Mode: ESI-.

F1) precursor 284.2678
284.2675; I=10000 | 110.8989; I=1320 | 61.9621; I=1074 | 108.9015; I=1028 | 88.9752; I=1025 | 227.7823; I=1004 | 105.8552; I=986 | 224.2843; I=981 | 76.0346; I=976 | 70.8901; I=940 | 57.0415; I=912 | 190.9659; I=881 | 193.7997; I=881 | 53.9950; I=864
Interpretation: Tentative composition C18H35O2-. What was isolated is the M+1 isotope of that ion. Observed at 1325 s. Collision energy 35.

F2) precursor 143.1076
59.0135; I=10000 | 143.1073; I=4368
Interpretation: Ion C8H15O2-, likely [M-H]- of C8H16O2; structure open. Observed at 1340 s. Collision energy 35.
Assigned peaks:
59.0135: C2H3O2- loss of C6H12
143.1073: C8H15O2- (precursor)
Candidates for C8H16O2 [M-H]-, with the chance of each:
Hexyl acetate, CCCCCCOC(C)=O: 0.25
other: 0.75

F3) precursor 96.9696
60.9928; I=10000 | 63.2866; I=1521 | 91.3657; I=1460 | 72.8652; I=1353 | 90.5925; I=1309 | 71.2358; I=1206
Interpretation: Tentative composition CH2ClO3-. A better scan would help confirm this. Observed at 1321 s. Collision energy 35.
Assigned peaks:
60.9928: CHO3- loss of HCl
Candidates, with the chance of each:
Carbonic acid, O=C(O)O as [M+Cl]-: 0.20
chloromethanetriol, OC(O)(O)Cl as [M-H]-: 0.09
other: 0.71

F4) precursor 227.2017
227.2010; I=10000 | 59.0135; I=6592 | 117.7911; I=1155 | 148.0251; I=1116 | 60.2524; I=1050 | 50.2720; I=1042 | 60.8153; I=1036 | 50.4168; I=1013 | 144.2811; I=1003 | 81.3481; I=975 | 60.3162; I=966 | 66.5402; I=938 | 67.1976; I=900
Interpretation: Ion formula C14H27O2-; adduct and structure open. A better scan would help confirm this. Observed at 1326 s. Collision energy 35.

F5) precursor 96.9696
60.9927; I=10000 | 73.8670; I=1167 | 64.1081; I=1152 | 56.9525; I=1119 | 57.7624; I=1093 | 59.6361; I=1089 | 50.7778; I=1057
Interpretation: Tentative composition CH2ClO3-. A better scan would help confirm this. Observed at 1327 s. Collision energy 35.
Assigned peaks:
60.9927: CHO3- loss of HCl
Candidates, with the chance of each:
Carbonic acid, O=C(O)O as [M+Cl]-: 0.20
chloromethanetriol, OC(O)(O)Cl as [M-H]-: 0.09
other: 0.71

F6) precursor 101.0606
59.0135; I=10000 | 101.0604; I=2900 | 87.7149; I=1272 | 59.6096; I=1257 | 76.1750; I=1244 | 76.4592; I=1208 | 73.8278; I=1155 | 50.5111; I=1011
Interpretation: Ion C5H9O2-, likely [M-H]- of C5H10O2; structure open. A better scan would help confirm this. Observed at 1341 s. Collision energy 35.
Assigned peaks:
59.0135: C2H3O2- loss of C3H6
101.0604: C5H9O2- (precursor)

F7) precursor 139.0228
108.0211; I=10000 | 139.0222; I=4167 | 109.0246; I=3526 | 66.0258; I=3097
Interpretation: Ion formula C6H4NO3-; adduct and structure open. What was isolated is the M+1 isotope of that ion. Observed at 1341 s. Collision energy 35.

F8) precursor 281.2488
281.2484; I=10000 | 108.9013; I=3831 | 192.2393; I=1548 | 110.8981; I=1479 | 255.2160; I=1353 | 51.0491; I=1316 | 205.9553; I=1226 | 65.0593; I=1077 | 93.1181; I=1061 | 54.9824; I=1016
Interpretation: Tentative composition C18H33O2-. Much of the strong signal is not assigned to this ion. Observed at 1334 s. Collision energy 35.

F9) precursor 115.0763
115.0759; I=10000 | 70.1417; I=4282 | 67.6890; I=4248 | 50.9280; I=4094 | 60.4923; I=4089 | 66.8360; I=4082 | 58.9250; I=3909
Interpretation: Tentative composition C6H11O2-. A better scan would help confirm this. Much of the strong signal is not assigned to this ion. Observed at 1326 s. Collision energy 35.

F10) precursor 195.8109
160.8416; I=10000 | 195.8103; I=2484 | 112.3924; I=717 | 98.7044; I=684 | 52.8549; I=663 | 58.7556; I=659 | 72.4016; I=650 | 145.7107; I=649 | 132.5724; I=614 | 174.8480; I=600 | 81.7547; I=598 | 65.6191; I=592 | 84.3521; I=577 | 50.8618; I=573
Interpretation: Reads as inorganic or metal-containing ion. A better scan would help confirm this. Observed at 1333 s. Collision energy 35.

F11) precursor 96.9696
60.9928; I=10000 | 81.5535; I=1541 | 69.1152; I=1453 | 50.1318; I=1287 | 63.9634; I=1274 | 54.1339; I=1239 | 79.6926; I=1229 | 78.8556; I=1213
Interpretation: Tentative composition CH2ClO3-. A better scan would help confirm this. Observed at 1332 s. Collision energy 35.
Assigned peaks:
60.9928: CHO3- loss of HCl
Candidates, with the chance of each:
Carbonic acid, O=C(O)O as [M+Cl]-: 0.20
chloromethanetriol, OC(O)(O)Cl as [M-H]-: 0.09
other: 0.71

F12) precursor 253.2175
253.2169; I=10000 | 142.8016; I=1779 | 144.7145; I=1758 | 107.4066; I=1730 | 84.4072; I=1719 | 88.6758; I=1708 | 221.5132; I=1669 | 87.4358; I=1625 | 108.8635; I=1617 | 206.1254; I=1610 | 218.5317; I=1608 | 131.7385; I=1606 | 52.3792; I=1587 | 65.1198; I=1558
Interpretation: Tentative composition C16H29O2-. A better scan would help confirm this. Much of the strong signal is not assigned to this ion. Observed at 1328 s. Collision energy 35.

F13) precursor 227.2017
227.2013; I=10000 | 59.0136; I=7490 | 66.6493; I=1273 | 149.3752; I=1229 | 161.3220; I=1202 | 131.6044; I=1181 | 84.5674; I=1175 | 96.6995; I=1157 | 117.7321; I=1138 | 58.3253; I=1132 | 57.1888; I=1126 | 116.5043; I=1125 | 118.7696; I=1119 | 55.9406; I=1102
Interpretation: Ion formula C14H27O2-; adduct and structure open. A better scan would help confirm this. Much of the strong signal is not assigned to this ion. Observed at 1337 s. Collision energy 35.

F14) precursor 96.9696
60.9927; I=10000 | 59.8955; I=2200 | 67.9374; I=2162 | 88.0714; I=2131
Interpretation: Tentative composition CH2ClO3-. A better scan would help confirm this. Observed at 1337 s. Collision energy 35.
Assigned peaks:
60.9927: CHO3- loss of HCl
Candidates, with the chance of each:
Carbonic acid, O=C(O)O as [M+Cl]-: 0.20
chloromethanetriol, OC(O)(O)Cl as [M-H]-: 0.09
other: 0.71

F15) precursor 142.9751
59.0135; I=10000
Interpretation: Tentative composition C2H4ClO5-. Another ion of the same compound would help confirm this. The spectrum may be mixed. Observed at 1342 s. Collision energy 35.

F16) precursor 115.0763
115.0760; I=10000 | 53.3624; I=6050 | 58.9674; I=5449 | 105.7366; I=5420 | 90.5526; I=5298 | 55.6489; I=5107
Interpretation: Tentative composition C6H11O2-. A better scan would help confirm this. Much of the strong signal is not assigned to this ion. Observed at 1337 s. Collision energy 35.

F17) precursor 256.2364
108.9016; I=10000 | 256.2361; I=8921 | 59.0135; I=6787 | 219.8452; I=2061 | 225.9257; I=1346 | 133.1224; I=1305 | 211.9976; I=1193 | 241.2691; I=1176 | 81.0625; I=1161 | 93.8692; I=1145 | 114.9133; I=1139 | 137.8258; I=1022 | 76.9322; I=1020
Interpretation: Ion formula C16H31O2-; adduct and structure open. What was isolated is the M+1 isotope of that ion. Observed at 1337 s. Collision energy 35.

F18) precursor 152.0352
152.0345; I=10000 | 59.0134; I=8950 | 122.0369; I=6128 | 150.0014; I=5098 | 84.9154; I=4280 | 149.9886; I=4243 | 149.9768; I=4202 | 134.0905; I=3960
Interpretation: Ion C7H6NO3-, likely [M-H]- of C7H7NO3; structure open. Observed at 1340 s. Collision energy 35.

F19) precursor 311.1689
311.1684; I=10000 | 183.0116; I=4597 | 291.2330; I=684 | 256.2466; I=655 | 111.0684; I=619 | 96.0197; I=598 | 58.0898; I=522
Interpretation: Tentatively C11-LAS, CCCCCCC(CCCC)c1ccc(S(=O)(=O)O)cc1 or a related isomer (C17H28O3S, [M-H]-). Observed at 1328 s. Collision energy 35.
Assigned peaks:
183.0116: C8H7O3S- loss of C9H20
311.1684: C17H27O3S- (precursor)
Candidates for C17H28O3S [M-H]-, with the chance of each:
C11-LAS, CCCCCCC(CCCC)c1ccc(S(=O)(=O)O)cc1: 0.10
4-undecan-3-ylbenzenesulfonic acid, CCCCCCCCC(CC)c1ccc(S(=O)(=O)O)cc1: 0.03
other: 0.87

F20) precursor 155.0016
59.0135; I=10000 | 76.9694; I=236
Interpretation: Tentative composition C3H7O5S-. The call may need more than this one scan. Observed at 1321 s. Collision energy 35.
Assigned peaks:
59.0135: C2H3O2- loss of CH4O3S
Candidates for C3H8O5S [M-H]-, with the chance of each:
LLQ, O=S(=O)(O)CC(O)CO: 0.45
2,2-dihydroxypropane-1-sulfonic acid, CC(O)(O)CS(=O)(=O)O: 0.03
other: 0.52

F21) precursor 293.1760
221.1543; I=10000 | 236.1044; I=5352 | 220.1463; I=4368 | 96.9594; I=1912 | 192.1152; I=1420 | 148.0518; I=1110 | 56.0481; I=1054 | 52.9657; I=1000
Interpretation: Formula candidates: C17H25O4- (66% of fragment height). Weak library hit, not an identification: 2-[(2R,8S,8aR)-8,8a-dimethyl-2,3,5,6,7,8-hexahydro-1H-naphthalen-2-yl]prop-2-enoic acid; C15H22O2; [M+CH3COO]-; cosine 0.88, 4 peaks. Observed at 1329 s. Collision energy 35.

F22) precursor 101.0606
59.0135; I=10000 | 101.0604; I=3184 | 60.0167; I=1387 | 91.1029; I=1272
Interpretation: Tentative composition C5H9O2-. Observed at 1330 s. Collision energy 35.
Assigned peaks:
59.0135: C2H3O2- loss of C3H6
101.0604: C5H9O2- (precursor)

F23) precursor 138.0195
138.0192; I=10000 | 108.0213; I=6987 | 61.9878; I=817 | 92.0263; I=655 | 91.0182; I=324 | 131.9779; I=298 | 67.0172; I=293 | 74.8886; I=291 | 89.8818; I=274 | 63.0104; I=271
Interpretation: Ion formula C6H4NO3-; adduct and structure open. Observed at 1324 s. Collision energy 35.

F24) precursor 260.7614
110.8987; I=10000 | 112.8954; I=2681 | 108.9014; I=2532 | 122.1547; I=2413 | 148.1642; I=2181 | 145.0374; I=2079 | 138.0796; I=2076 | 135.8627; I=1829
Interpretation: Reads as inorganic or metal-containing ion. A better scan would help confirm this. Observed at 1336 s. Collision energy 35.

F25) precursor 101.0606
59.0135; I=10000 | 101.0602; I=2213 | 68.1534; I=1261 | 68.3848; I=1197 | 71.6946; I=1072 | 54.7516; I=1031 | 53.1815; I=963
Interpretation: Ion C5H9O2-, likely [M-H]- of C5H10O2; structure open. A better scan would help confirm this. Observed at 1336 s. Collision energy 35.
Assigned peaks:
59.0135: C2H3O2- loss of C3H6
101.0602: C5H9O2- (precursor)
Candidates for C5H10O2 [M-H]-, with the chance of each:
Propyl acetate, CCCOC(C)=O: 0.17
Isopropyl acetate, CC(=O)OC(C)C: 0.06
Methyl butyrate, CCCC(=O)OC: 0.04
other: 0.73

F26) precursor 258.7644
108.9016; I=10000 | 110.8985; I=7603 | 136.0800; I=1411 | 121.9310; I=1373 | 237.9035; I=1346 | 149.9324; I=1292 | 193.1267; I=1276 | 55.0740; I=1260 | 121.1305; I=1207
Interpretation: Reads as inorganic or metal-containing ion. Observed at 1334 s. Collision energy 35.

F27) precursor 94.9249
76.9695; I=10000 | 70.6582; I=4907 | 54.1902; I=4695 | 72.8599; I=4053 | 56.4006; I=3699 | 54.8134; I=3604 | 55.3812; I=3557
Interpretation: Reads as inorganic or metal-containing ion. A better scan would help confirm this. Observed at 1341 s. Collision energy 35.

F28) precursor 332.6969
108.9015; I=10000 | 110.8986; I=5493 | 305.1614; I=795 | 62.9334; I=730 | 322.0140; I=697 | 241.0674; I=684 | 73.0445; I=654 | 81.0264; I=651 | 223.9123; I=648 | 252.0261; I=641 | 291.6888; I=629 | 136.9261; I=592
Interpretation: Reads as inorganic or metal-containing ion. A better scan would help confirm this. Observed at 1339 s. Collision energy 35.

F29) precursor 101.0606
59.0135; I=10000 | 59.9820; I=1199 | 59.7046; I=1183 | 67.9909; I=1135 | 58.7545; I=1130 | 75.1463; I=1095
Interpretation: Tentative composition C5H9O2-. Observed at 1325 s. Collision energy 35.
Assigned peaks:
59.0135: C2H3O2- loss of C3H6

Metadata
Sample origin: Vibrio cholerae
MS platform: Thermo Fusion Orbitrap
Study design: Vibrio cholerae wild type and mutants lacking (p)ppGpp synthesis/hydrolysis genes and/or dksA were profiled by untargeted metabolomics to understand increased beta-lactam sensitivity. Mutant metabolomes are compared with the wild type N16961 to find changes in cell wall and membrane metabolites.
This injection: genotype: wild type; material: bacterial cells; method: hilic neg; strain: N16961 background
Study: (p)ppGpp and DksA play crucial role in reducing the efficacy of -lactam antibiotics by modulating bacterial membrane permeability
